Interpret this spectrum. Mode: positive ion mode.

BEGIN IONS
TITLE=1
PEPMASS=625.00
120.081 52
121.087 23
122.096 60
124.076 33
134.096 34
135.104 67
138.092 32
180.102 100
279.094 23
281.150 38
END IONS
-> Likely inorganic or metal-containing ion. This scan alone may not settle the call. tR 1.3 min.

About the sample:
Source given for the study: cover crops
This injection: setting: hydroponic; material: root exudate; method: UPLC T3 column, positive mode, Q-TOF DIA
Project: CoverCrop RootExudates LCMS/MS DIA
